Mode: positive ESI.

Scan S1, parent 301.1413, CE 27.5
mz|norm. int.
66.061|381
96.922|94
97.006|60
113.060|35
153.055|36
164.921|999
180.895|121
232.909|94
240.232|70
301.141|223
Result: The ion is C16H22NaO4+. Another ion of the same compound would help confirm this. Some main peaks are unassigned, so the spectrum may be mixed. The spectrum may be mixed. tR 1.4 min.

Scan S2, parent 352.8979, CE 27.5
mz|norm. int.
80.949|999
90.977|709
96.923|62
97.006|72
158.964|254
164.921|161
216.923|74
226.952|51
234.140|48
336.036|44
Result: Likely inorganic or metal-containing ion. Estimated probability 0.80. tR 1.4 min.

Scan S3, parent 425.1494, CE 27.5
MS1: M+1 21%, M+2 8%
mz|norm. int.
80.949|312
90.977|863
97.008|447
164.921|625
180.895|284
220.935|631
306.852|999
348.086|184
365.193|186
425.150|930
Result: Ion formula probably C21H26KN2O5+. Another ion of the same compound would help confirm this. Some main peaks are unassigned, so the spectrum may be mixed. tR 1.4 min.

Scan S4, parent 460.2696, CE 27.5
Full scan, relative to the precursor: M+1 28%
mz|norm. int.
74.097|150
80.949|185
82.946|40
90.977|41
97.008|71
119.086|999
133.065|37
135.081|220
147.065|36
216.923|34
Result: Fragments with one fitting formula: 135.081 C9H11O+, 119.086 C9H11+. Candidate ion formulas, none certain: C26H38NO6+ (32% of fragment height). tR 1.4 min.

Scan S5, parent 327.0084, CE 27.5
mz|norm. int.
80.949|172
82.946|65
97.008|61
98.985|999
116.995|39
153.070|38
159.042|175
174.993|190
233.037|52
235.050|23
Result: Ion formula probably C9H19Cl3O4P+. The spectrum may be mixed. tR 1.4 min.

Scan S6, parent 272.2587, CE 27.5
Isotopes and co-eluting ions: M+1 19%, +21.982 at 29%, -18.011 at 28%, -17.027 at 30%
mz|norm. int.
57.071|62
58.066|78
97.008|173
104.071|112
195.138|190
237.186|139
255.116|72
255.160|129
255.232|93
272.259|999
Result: The ion is C16H34NO2+. tR 1.4 min.

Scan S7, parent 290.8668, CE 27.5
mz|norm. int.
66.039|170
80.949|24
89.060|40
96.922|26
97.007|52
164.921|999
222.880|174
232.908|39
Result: Likely inorganic or metal-containing ion. Estimated probability 0.80. The spectrum may be mixed. tR 1.4 min.

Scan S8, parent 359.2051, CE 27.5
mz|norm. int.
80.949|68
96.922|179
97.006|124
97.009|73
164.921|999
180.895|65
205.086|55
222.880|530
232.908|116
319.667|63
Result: Ion formula probably C21H28NO4+. The selected precursor is its M+1 isotope peak. The spectrum may be mixed. tR 1.4 min.

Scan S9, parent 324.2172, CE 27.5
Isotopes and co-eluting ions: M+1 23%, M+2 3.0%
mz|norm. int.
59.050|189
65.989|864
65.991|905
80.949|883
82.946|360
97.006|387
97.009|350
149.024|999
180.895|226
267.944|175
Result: The ion is C18H30NO4+. A better scan would help confirm this. Some main peaks are unassigned, so the spectrum may be mixed. tR 1.5 min.

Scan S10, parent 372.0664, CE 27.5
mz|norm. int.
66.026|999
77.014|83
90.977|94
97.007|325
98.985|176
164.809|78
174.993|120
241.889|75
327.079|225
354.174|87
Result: Likely inorganic or metal-containing ion. A better scan would help confirm this. Estimated probability 0.78. The spectrum may be mixed. tR 1.5 min.

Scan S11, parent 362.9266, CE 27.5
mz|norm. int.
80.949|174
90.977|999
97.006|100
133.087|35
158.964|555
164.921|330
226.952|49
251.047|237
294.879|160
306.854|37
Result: Likely inorganic or metal-containing ion. Estimated probability 0.80. The spectrum may be mixed. tR 1.5 min.

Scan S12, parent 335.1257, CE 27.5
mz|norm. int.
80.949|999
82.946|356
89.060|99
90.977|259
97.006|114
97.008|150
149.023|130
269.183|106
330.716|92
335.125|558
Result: The ion is C19H20NaO4+. Another ion of the same compound would help confirm this. Some main peaks are unassigned, so the spectrum may be mixed. The spectrum may be mixed. tR 1.5 min.

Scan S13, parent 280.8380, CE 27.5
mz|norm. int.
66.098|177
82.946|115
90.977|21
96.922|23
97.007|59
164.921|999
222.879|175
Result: Likely inorganic or metal-containing ion. Estimated probability 0.80. The spectrum may be mixed. tR 1.5 min.

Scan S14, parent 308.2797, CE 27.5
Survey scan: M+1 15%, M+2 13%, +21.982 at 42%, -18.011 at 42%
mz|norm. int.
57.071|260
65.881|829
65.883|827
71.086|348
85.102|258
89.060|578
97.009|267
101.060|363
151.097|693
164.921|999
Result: Ion C16H38NO4+, likely [M+NH4]+ of C16H34O4; structure open. Some main peaks are unassigned, so the spectrum may be mixed. tR 1.5 min.

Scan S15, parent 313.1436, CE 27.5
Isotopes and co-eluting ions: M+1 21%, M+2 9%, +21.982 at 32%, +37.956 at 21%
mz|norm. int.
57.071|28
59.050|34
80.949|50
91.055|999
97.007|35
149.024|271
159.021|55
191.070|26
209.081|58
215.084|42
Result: Likely Benzyl butyl phthalate, CCCCOC(=O)c1ccccc1C(=O)OCc1ccccc1 or a close isomer (C19H20O4, [M+H]+). Estimated probability 0.83. tR 1.5 min.
Possible structures for C19H20O4 [M+H]+ (probability): Benzyl butyl phthalate, CCCCOC(=O)c1ccccc1C(=O)OCc1ccccc1, p=83%; not listed, p=17%
Fragment ions: 91.055: C7H7+; 149.024: C8H5O3+ (loss of C11H16O); 209.081: C11H13O4+ (loss of C8H8)

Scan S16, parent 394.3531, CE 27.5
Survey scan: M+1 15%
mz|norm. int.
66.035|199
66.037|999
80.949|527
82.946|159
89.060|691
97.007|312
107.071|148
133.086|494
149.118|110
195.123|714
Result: Ion C21H48NO5+, likely [M+NH4]+ of C21H44O5; structure open. Likely class: Organooxygen compounds. A better scan would help confirm this. Estimated probability 0.91. tR 1.5 min.
Possible structures for C21H44O5 [M+NH4]+ (probability): 2-[2-[2-(2-tridecoxyethoxy)ethoxy]ethoxy]ethanol, CCCCCCCCCCCCCOCCOCCOCCOCCO, p=12%; 2-[2-[2-(2-tridecan-7-yloxyethoxy)ethoxy]ethoxy]ethanol, CCCCCCC(CCCCCC)OCCOCCOCCOCCO, p=6%; CCCCCCCCCCCC(C)OCCOCCOCCOCCO (in silico), p=4%; not listed, p=78%
Fragment ions: 107.071: C4H11O3+; 149.118: C7H17O3+; 195.123: C8H19O5+ (loss of C13H29N)

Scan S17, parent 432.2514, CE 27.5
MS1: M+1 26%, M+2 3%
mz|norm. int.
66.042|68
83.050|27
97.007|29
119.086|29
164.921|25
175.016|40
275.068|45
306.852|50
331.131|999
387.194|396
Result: Losses from the precursor: C2H7N to 387.194. Candidate ion formulas, none certain: C21H39NO6P+ (69% of fragment height). Top candidate: [M+H]+ of C21H38NO6P. If C21H39NO6P+: fragments: 387.194 C19H32O6P+, 331.131 C15H24O6P+, 275.068 C11H16O6P+. tR 1.5 min.

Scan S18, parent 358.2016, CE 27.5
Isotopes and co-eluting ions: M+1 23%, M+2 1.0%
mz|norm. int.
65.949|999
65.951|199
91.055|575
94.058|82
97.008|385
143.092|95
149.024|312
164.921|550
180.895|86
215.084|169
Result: Ion formula probably C21H28NO4+. A better scan would help confirm this. Some main peaks are unassigned, so the spectrum may be mixed. tR 1.5 min.

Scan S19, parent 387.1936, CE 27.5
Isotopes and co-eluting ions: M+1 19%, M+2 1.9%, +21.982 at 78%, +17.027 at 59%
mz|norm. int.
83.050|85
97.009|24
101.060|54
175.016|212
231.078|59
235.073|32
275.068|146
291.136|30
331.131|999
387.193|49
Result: Losses from the precursor: C4H8 to 331.131. Candidate ion formulas, none certain: C19H32O6P+ (61% of fragment height). Top candidate: [M+H]+ of C19H31O6P. If C19H32O6P+: main product ions: 331.131 C15H24O6P+, 275.068 C11H16O6P+, 231.078 C10H16O4P+, 175.016 C6H8O4P+, 101.060 C5H9O2+, 83.050 C5H7O+. tR 1.5 min.

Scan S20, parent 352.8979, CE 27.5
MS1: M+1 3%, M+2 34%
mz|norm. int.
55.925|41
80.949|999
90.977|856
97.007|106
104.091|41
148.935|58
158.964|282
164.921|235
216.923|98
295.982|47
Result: Likely inorganic or metal-containing ion. Estimated probability 0.80. tR 1.6 min.

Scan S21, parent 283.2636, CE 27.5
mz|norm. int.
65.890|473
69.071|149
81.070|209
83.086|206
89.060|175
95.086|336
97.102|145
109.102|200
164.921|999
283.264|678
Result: Ion C18H35O2+, likely [M+H]+ of C18H34O2; structure open. The spectrum may be mixed. tR 1.6 min.

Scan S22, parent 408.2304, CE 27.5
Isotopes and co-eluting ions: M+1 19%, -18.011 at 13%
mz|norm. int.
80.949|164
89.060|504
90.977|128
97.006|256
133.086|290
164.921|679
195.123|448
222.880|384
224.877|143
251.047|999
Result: Fragments with one fitting formula: 133.086 C6H13O3+, 89.060 C4H9O2+. Commonly read as 133.086 (polyethylene glycol unit), 89.060 (polyethylene glycol unit), though other structures fit. tR 1.6 min.

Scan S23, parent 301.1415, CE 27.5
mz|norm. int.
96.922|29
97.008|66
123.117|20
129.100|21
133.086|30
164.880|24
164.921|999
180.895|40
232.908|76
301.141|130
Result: The ion is C16H22NaO4+. Another ion of the same compound would help confirm this. Some main peaks are unassigned, so the spectrum may be mixed. The spectrum may be mixed. tR 1.6 min.

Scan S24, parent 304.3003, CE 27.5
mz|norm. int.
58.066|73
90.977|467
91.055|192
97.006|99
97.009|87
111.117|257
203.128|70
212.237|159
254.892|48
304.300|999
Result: The ion is C21H38N+. A better scan would help confirm this. The spectrum may be mixed. tR 1.6 min.

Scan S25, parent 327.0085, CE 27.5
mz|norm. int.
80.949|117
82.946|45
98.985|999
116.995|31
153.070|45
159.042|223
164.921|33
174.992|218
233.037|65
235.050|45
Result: Ion formula probably C9H19Cl3O4P+. The spectrum may be mixed. tR 1.6 min.

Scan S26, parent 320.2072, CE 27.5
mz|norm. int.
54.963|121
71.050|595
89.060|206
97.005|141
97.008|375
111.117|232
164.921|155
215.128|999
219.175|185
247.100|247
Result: [M+NH4]+ of C15H26O6, probably Tributyrin (C4:0), CCCC(=O)OCC(COC(=O)CCC)OC(=O)CCC. A better scan would help confirm this. Estimated probability 0.75. The spectrum may be mixed. tR 1.6 min.
Possible structures for C15H26O6 [M+NH4]+ (probability): Tributyrin (C4:0), CCCC(=O)OCC(COC(=O)CCC)OC(=O)CCC, p=75%; 2,3-bis(2-methylpropanoyloxy)propyl 2-methylpropanoate, CC(C)C(=O)OCC(COC(=O)C(C)C)OC(=O)C(C)C, p=4%; not listed, p=21%
Fragment ions: 71.050: C4H7O+; 89.060: C4H9O2+; 111.117: C8H15+; 215.128: C11H19O4+ (loss of C4H11NO2)

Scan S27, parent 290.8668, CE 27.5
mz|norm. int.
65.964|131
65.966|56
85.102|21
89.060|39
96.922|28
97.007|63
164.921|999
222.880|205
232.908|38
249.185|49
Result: Likely inorganic or metal-containing ion. Estimated probability 0.80. The spectrum may be mixed. tR 1.6 min.

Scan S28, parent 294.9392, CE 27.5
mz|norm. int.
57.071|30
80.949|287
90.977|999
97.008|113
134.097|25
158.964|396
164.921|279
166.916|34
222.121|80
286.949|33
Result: Likely inorganic or metal-containing ion. Estimated probability 0.80. The spectrum may be mixed. tR 1.6 min.

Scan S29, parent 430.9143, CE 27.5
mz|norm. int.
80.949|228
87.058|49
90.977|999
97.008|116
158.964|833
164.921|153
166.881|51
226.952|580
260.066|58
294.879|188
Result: Reads as salt cluster ion (C6H6O12Na7+). Estimated probability 0.84. tR 1.6 min.

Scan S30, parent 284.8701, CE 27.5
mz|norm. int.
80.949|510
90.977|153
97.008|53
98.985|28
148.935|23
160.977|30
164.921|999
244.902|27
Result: Likely inorganic or metal-containing ion. Estimated probability 0.80. The spectrum may be mixed. tR 1.6 min.

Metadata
Sample origin: Homo sapiens
Acquired on: Thermo Q Exactive Orbitrap
Preparation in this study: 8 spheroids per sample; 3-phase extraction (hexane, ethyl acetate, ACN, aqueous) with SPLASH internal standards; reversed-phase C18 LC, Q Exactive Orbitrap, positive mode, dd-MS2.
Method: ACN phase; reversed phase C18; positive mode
Extract: ACN phase
Material: Adipocyte spheroids
Time: day 6
Strain: TERT-hWA
Treatment: adipogenic differentiation cocktail
Dataset: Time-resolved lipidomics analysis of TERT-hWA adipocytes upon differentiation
